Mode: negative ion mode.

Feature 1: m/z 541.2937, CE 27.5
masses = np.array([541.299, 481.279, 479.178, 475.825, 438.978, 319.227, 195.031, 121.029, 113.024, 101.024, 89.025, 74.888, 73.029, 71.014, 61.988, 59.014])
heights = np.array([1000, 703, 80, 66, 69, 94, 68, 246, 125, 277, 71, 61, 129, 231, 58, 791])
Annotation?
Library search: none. Formula: undetermined. Fragments with one fitting formula: 121.029 C7H5O2-, 113.024 C5H5O3-, 101.024 C4H5O3-, 89.025 C3H5O3-, 73.029 C3H5O2-, 71.014 C3H3O2-, 59.014 C2H3O2-. Possible markers: 113.024 (hexuronic acid or hexose fragment).

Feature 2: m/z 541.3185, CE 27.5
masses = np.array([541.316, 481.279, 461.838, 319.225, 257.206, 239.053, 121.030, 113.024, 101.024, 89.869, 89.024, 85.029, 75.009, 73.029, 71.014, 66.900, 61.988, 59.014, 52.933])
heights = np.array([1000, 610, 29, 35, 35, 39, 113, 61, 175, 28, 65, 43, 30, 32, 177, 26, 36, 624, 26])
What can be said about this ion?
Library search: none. Formula: undetermined. Fragments with one fitting formula: 113.024 C5H5O3-, 101.024 C4H5O3-, 89.024 C3H5O3-, 85.029 C4H5O2-, 73.029 C3H5O2-, 71.014 C3H3O2-, 59.014 C2H3O2-.

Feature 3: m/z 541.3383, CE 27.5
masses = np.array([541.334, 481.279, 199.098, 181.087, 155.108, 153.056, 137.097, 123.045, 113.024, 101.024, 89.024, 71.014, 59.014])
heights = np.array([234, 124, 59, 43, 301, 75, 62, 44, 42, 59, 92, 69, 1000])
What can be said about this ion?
Tentative composition C29H49O9-.
Peak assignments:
  541.334 = C29H49O9- precursor
  199.098 = C10H15O4-
  181.087 = C10H13O3-
  155.108 = C9H15O2-
  153.056 = C8H9O3-
  137.097 = C9H13O-
  123.045 = C7H7O2-
  113.024 = C5H5O3-
  101.024 = C4H5O3-
  89.024 = C3H5O3-
  71.014 = C3H3O2-
  59.014 = C2H3O2-

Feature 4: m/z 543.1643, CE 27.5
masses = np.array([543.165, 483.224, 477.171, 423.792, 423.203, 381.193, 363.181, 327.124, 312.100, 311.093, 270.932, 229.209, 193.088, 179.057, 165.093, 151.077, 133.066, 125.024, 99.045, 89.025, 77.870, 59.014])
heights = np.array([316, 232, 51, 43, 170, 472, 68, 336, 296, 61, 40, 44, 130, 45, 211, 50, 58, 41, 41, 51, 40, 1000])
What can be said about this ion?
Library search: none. Formula: undetermined. Fragments with one fitting formula: 165.093 C10H13O2-, 89.025 C3H5O3-, 59.014 C2H3O2-.

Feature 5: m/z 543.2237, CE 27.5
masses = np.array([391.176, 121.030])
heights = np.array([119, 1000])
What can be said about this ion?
Tentatively 10-Deacetylbaccatin III, CC(=O)OC12COC1CC(O)C1(C)C(=O)C(O)C3=C(C)C(O)CC(O)(C(OC(=O)c4ccccc4)C21)C3(C)C (C29H36O10, [M-H]-).
Peak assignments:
  391.176 = C21H27O7-
  121.030 = C7H5O2-
Ranked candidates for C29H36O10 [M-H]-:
  10-Deacetylbaccatin III, CC(=O)OC12COC1CC(O)C1(C)C(=O)C(O)C3=C(C)C(O)CC(O)(C(OC(=O)c4ccccc4)C21)C3(C)C: 66%
  CC(=O)OC1C(=O)C2(C)C(O)CC3OCC3(O)C2C(OC(=O)c2ccccc2)C2(O)CC(O)C(C)=C1C2(C)C: 9%
  CC(=O)OC12COC1CC(O)C1(C)C(=O)C(O)C34CC3(C)C(O)(CC(O)C4C)C(OC(=O)c3ccccc3)C21: 4%
  CC(=O)OC12COC1C(O)CC1(C)C(=O)C(=O)C3C(C)C(O)CC(O)(C(OC(=O)c4ccccc4)C12)C3(C)C: 3%
  none of these: 18%

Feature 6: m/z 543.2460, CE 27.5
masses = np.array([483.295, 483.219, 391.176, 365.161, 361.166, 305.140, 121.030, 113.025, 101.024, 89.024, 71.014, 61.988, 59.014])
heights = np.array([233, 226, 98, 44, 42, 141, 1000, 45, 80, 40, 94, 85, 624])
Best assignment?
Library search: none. Formula candidates: C27H35N4O8- 0.14. Fragments with one fitting formula: 101.024 C4H5O3-, 71.014 C3H3O2-, 59.014 C2H3O2-.

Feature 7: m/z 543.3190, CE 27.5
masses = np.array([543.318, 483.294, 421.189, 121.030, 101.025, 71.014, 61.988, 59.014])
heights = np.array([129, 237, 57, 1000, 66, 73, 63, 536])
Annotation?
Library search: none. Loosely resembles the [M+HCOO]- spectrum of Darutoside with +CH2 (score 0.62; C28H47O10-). Formula: undetermined. Fragments with one fitting formula: 101.025 C4H5O3-, 71.014 C3H3O2-, 59.014 C2H3O2-.

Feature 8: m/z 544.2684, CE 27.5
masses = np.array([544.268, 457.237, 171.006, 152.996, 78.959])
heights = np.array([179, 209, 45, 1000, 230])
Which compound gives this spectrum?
Tentatively the lipid LPS 20:4 (C26H44NO9P, [M-H]-).
Peak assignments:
  544.268 = C26H43NO9P- precursor
  457.237 = C23H38O7P- (C3H5NO2 lost)
  171.006 = C3H8O6P-
  152.996 = C3H6O5P-
  78.959 = O3P-

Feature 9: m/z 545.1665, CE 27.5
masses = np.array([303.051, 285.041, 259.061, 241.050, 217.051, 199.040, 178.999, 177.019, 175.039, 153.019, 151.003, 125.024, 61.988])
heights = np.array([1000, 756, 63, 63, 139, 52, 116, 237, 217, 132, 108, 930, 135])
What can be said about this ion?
Tentative composition C27H29O12-.
Peak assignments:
  303.051 = C15H11O7-
  285.041 = C15H9O6-
  259.061 = C14H11O5-
  217.051 = C12H9O4-
  199.040 = C12H7O3-
  177.019 = C9H5O4-
  175.039 = C10H7O3-
  153.019 = C7H5O4-
  125.024 = C6H5O3-

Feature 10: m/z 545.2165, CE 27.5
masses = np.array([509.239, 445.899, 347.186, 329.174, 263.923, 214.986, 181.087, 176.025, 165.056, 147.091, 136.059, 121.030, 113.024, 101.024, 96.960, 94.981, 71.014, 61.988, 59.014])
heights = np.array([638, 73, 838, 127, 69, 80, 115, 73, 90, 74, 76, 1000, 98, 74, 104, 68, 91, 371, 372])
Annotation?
Tentative composition C26H38ClO10-.
Peak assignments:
  509.239 = C26H37O10- (HCl lost)
  347.186 = C20H27O5-
  329.174 = C14H30ClO6-
  181.087 = C10H13O3-
  165.056 = C9H9O3-
  121.030 = C7H5O2-
  113.024 = C5H5O3-
  101.024 = C4H5O3-
  71.014 = C3H3O2-
  59.014 = C2H3O2-

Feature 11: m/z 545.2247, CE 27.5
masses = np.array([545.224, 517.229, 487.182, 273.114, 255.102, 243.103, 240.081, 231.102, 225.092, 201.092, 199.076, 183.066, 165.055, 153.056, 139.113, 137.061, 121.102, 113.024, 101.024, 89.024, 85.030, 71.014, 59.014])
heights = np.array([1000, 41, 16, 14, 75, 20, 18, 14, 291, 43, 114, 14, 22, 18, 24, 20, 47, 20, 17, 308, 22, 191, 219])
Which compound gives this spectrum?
Tentative composition C25H37O13-.
Peak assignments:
  545.224 = C25H37O13- precursor
  517.229 = C24H37O12- (CO lost)
  487.182 = C22H31O12- (C3H6O lost)
  273.114 = C16H17O4-
  255.102 = C16H15O3-
  243.103 = C15H15O3-
  231.102 = C14H15O3-
  225.092 = C15H13O2-
  201.092 = C13H13O2-
  199.076 = C13H11O2-
  183.066 = C9H11O4-
  165.055 = C9H9O3-
  153.056 = C8H9O3-
  139.113 = C9H15O-
  137.061 = C8H9O2-
  121.102 = C9H13-
  113.024 = C5H5O3-
  101.024 = C4H5O3-
  89.024 = C3H5O3-
  85.030 = C4H5O2-
  71.014 = C3H3O2-
  59.014 = C2H3O2-

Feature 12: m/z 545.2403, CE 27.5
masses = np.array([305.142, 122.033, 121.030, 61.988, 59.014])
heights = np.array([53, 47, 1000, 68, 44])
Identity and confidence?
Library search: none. Formula candidates: C30H33N4O6- 0.30.

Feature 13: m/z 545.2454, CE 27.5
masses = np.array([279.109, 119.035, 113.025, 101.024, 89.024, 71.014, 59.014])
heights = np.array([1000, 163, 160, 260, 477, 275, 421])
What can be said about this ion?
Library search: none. Formula: undetermined. Fragments with one fitting formula: 119.035 C4H7O4-, 113.025 C5H5O3-, 101.024 C4H5O3-, 89.024 C3H5O3-, 71.014 C3H3O2-, 59.014 C2H3O2-. Possible markers: 113.025 (hexuronic acid or hexose fragment), 89.024 (lactate).

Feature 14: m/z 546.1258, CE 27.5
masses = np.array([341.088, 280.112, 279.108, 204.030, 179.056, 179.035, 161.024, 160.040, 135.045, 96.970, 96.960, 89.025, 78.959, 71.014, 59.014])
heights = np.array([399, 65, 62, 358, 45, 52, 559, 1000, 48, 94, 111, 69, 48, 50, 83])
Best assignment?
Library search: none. Formula candidates: C29H25ClN3O4S- 0.19. Fragments with one fitting formula: 89.025 C3H5O3-, 59.014 C2H3O2-.

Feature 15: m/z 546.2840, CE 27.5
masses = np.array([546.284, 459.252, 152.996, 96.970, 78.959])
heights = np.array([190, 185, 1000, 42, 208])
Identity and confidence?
Tentatively the lipid LPS 20:3 (C26H46NO9P, [M-H]-).
Peak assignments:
  546.284 = C26H45NO9P- precursor
  459.252 = C23H40O7P- (C3H5NO2 lost)
  152.996 = C3H6O5P-
  96.970 = H2O4P-
  78.959 = O3P-

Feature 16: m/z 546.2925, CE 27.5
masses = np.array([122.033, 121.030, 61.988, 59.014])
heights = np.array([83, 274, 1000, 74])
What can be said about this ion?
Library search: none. Formula candidates: C26H44NO11- 0.88. Assuming C26H44NO11-: peaks explained: 121.030 C7H5O2-, 59.014 C2H3O2-.

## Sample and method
Species named by the depositors: Taxus wallichiana var. chinensis
MS platform: Q Exactive
Study: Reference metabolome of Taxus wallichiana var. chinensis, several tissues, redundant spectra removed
